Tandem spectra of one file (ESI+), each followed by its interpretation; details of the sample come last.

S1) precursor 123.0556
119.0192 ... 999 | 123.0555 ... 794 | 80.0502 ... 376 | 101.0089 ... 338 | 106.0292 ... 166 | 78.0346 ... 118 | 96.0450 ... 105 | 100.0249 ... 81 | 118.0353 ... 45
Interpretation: [M+H]+ of C6H6N2O, probably Nicotinamide, NC(=O)c1cccnc1. CE 27.5.

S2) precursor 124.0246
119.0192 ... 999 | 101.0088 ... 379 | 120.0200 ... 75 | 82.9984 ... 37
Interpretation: Likely magnesium adduct ion: MgC4H6NO2+. (p = 0.91). CE 27.5.

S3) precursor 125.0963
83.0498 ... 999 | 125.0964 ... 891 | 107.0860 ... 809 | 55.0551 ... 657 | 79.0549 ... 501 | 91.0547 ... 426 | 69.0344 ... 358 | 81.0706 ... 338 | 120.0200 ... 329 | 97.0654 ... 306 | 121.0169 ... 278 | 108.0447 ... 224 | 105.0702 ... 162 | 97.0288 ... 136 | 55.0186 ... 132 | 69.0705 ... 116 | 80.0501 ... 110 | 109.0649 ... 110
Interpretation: Likely formula C8H12O ([M+H]+, ion C8H13O+). (p = 0.77). CE 27.5.
Peaks:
- 55.0186 C3H3O+
- 55.0551 C4H7+
- 69.0344 C4H5O+
- 69.0705 C5H9+
- 79.0549 C6H7+
- 81.0706 C6H9+
- 83.0498 C5H7O+
- 91.0547 C7H7+
- 97.0654 C6H9O+
- 107.0860 C8H11+
- 109.0649 C7H9O+
- 125.0964 C8H13O+ precursor

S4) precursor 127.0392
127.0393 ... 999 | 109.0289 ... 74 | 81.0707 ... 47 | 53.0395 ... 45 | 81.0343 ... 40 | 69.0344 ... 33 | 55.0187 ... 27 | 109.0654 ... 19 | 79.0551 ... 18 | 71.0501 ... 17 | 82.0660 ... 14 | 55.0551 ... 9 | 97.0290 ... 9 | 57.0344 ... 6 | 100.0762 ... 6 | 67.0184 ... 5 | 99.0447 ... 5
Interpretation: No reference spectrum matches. Formula: undetermined. Mass differences fit H2O to 109.0289, CH2O to 97.0290, CH2O2 to 81.0343, C2H2O3 to 53.0395. Small ions: 109.0289 C6H5O2+, 99.0447 C5H7O2+, 97.0290 C5H5O2+, 67.0184 C4H3O+. CE 27.5.

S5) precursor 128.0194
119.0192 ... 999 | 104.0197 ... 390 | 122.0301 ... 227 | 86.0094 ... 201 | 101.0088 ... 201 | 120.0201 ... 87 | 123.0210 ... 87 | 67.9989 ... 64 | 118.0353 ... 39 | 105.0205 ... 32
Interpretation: Likely magnesium adduct ion: MgC3H6NO3+. (p = 0.57). CE 27.5.

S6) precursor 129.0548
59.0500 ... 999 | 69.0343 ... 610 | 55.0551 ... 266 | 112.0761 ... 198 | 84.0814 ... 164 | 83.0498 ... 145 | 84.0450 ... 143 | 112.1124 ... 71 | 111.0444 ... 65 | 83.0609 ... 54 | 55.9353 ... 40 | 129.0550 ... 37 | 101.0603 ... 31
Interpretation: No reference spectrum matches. Formula: undetermined. Mass differences fit CH2O2 to 83.0498, C2H4O2 to 69.0343, C2H2O3 to 55.0551. Small ions: 111.0444 C6H7O2+, 84.0450 C4H6NO+, 83.0609 C4H7N2+, 83.0498 C5H7O+. CE 27.5.

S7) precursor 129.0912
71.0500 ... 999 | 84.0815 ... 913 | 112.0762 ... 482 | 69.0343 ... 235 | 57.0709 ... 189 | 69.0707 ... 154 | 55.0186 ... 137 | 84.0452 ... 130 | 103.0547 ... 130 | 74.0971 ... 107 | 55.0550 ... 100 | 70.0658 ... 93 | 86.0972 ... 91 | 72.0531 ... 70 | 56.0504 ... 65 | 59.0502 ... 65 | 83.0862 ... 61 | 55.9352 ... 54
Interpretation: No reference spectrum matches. Formula: undetermined. Mass differences fit C2H4O2 to 69.0707. CE 27.5.

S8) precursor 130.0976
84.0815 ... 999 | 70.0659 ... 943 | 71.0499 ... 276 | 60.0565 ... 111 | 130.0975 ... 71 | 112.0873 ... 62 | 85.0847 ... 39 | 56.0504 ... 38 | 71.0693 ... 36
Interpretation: The ion is C5H12N3O+. (p = 0.98). CE 27.5.
Structure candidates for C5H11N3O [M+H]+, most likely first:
- 4-guanidinobutanal, N=C(N)NCCCC=O: 0.24
- 2-hydroxypyrrolidine-1-carboximidamide, N=C(N)N1CCCC1O: 0.04
- other: 0.72
Peaks:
- 70.0659 C4H8N+
- 71.0499 C4H7O+
- 112.0873 C5H10N3+
- 130.0975 C5H12N3O+ precursor

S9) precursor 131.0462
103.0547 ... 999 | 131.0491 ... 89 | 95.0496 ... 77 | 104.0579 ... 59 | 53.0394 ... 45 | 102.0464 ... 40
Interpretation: Likely formula C9H6O ([M+H]+, ion C9H7O+). (p = 0.71). CE 27.5.
Peaks:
- 103.0547 C8H7+
- 131.0491 C9H7O+ precursor

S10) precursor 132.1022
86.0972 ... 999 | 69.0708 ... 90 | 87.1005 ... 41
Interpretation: Tentatively Leucine, CC(C)CC(N)C(=O)O or a related isomer (C6H13NO2, [M+H]+). Class: Carboxylic acids and derivatives. (p = 0.62). CE 27.5.
Structure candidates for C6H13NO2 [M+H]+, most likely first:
- Leucine, CC(C)CC(N)C(=O)O: 0.62
- Isoleucine, CCC(C)C(N)C(=O)O: 0.05
- other: 0.33
Peaks:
- 69.0708 C5H9+
- 86.0972 C5H12N+

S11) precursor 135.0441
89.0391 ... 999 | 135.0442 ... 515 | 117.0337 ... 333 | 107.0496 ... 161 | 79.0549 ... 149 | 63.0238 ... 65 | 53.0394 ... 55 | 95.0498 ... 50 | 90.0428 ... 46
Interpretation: Likely formula C8H6O2 ([M+H]+, ion C8H7O2+). (p = 0.82). CE 27.5.
Peaks:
- 53.0394 C4H5+
- 63.0238 C5H3+
- 79.0549 C6H7+
- 89.0391 C7H5+
- 107.0496 C7H7O+
- 117.0337 C8H5O+
- 135.0442 C8H7O2+ precursor

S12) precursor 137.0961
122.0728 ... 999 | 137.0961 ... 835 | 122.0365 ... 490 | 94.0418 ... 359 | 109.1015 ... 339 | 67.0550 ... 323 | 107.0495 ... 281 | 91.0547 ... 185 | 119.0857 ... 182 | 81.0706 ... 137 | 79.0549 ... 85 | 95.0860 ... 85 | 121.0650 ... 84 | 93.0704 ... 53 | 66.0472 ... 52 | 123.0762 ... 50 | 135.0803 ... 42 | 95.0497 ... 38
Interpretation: Likely formula C9H12O ([M+H]+, ion C9H13O+). (p = 0.87). CE 27.5.
Structure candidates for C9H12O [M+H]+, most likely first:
- 2,4,4-trimethylcyclohexa-2,5-dien-1-one, CC1=CC(C)(C)C=CC1=O: 0.22
- 2,3,6-Trimethylphenol, Cc1ccc(C)c(O)c1C: 0.15
- 2,3,5-trimethylphenol, Cc1cc(C)c(C)c(O)c1: 0.09
- 2,3,4-trimethylcyclohexa-2,5-dien-1-one, CC1=C(C)C(C)C=CC1=O: 0.06
- 3,4,5-trimethylphenol, Cc1cc(O)cc(C)c1C: 0.06
- other: 0.42
Peaks:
- 67.0550 C5H7+
- 79.0549 C6H7+
- 81.0706 C6H9+
- 91.0547 C7H7+
- 93.0704 C7H9+
- 94.0418 C6H6O+•
- 95.0860 C7H11+
- 107.0495 C7H7O+
- 109.1015 C8H13+
- 119.0857 C9H11+
- 121.0650 C8H9O+
- 122.0728 C8H10O+•
- 137.0961 C9H13O+ precursor

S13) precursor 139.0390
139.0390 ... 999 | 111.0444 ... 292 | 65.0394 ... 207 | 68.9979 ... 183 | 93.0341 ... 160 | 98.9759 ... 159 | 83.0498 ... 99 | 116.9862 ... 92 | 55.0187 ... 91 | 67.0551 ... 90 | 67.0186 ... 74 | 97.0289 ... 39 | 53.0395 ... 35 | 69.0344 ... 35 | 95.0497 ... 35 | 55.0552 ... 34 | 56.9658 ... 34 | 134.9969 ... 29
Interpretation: Likely formula C7H6O3 ([M+H]+, ion C7H7O3+). (p = 0.85). CE 27.5.
Structure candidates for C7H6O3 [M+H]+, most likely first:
- 3,6-dihydroxycyclohepta-2,4,6-trien-1-one, O=c1cc(O)ccc(O)c1: 0.13
- 6-methyl-4-oxopyran-2-carbaldehyde, Cc1cc(=O)cc(C=O)o1: 0.10
- 2-ethenyl-3-hydroxypyran-4-one, C=Cc1occc(=O)c1O: 0.06
- 3-ethenyl-4-hydroxypyran-2-one, C=Cc1c(O)ccoc1=O: 0.04
- other: 0.67
Peaks:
- 53.0395 C4H5+
- 55.0187 C3H3O+
- 55.0552 C4H7+
- 65.0394 C5H5+
- 67.0186 C4H3O+
- 67.0551 C5H7+
- 68.9979 C3HO2+
- 69.0344 C4H5O+
- 83.0498 C5H7O+
- 93.0341 C6H5O+
- 95.0497 C6H7O+
- 97.0289 C5H5O2+
- 111.0444 C6H7O2+
- 139.0390 C7H7O3+ precursor

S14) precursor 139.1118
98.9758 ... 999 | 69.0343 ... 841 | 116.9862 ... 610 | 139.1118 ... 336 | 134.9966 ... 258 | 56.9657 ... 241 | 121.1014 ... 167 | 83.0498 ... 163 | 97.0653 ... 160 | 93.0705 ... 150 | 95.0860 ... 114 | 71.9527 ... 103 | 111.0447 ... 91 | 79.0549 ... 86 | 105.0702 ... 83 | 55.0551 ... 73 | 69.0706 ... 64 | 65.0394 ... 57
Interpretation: Likely formula C9H14O ([M+H]+, ion C9H15O+). Much of the strong signal is not assigned to this ion. CE 27.5.

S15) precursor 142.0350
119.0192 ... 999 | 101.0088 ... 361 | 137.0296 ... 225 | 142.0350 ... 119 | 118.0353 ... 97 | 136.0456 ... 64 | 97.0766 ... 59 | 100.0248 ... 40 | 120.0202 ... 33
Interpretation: Likely magnesium adduct ion: MgC4H8NO3+. (p = 0.95). CE 27.5.

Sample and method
Species named by the depositors: Schisandra chinensis
Acquired on: Q Exactive
Project: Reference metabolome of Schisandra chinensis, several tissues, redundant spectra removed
